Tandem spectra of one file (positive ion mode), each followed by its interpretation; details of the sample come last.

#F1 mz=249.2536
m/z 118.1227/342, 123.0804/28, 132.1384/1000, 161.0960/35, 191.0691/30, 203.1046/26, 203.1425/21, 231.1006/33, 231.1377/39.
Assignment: Fragments with one fitting formula: 132.1384 C7H18NO+, 118.1227 C6H16NO+. tR 33.8 min.

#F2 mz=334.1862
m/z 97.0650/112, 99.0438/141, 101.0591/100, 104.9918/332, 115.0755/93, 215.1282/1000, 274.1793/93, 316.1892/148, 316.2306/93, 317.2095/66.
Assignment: Fragments with one fitting formula: 115.0755 C6H11O2+, 97.0650 C6H9O+. tR 33.6 min.

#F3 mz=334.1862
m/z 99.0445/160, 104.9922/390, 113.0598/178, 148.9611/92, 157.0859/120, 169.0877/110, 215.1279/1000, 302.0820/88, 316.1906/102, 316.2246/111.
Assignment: Fragments with one fitting formula: 157.0859 C8H13O3+, 113.0598 C6H9O2+, 99.0445 C5H7O2+. tR 33.4 min.

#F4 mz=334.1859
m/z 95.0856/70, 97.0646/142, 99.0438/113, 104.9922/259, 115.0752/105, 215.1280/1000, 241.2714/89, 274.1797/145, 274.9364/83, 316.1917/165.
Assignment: Fragments with one fitting formula: 115.0752 C6H11O2+, 97.0646 C6H9O+, 95.0856 C7H11+. Candidate ion formulas, none certain: C15H28NO7+ (score 0.36, explains 45%). tR 33.9 min.

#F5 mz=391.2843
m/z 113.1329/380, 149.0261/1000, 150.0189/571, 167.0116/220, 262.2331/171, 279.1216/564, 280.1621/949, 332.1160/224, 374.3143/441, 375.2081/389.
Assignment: C24H39O4+; most likely C24H38O4 as [M+H]+. No structure assigned. Much of the strong signal is not assigned to this ion. tR 33.8 min.

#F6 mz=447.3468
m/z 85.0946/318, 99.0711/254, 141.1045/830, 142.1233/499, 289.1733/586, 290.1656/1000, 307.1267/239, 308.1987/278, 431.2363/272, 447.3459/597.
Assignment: Ion formula probably C28H47O4+. This scan alone may not settle the call. Much of the strong signal is not assigned to this ion. tR 33.9 min.

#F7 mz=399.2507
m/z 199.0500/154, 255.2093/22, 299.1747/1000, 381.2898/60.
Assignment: The ion is C18H40O7P+. This scan alone may not settle the call. tR 33.6 min.

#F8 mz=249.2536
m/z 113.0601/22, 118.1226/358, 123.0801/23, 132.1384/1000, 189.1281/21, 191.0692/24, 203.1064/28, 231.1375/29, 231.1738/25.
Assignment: Fragments with one fitting formula: 132.1384 C7H18NO+, 118.1226 C6H16NO+. tR 33.5 min.

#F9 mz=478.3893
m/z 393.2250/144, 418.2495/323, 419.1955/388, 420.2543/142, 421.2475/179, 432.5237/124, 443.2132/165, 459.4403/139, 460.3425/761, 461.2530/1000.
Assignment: Ion formula probably C29H52NO4+. This scan alone may not settle the call. tR 33.8 min.

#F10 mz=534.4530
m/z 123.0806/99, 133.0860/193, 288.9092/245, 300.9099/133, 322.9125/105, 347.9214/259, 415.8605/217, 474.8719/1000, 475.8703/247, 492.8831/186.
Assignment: Ion formula probably C33H60NO4+. This scan alone may not settle the call. Much of the strong signal is not assigned to this ion. tR 33.4 min.

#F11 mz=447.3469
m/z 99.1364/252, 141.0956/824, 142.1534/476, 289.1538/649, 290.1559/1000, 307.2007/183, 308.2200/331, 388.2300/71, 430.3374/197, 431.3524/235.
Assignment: Ion formula probably C28H47O4+. Much of the strong signal is not assigned to this ion. tR 33.5 min.

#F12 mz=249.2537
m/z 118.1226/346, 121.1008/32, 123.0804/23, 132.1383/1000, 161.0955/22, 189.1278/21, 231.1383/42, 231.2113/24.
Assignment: Fragments with one fitting formula: 132.1383 C7H18NO+, 118.1226 C6H16NO+. tR 34.0 min.

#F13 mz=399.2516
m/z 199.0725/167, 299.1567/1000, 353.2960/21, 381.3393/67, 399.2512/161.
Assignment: The ion is C18H40O7P+. This scan alone may not settle the call. Much of the strong signal is not assigned to this ion. tR 33.9 min.

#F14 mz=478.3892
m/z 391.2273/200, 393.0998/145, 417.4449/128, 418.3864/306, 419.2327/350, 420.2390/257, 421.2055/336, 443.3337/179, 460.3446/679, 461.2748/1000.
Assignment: Ion formula probably C29H52NO4+. This scan alone may not settle the call. tR 33.6 min.

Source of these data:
Organism: Homo sapiens
Instrument: LTQ Velos ETD
Method: LC-MS/MS lipidomics positive mode
Clinical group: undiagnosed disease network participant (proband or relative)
Material: blood plasma
Project: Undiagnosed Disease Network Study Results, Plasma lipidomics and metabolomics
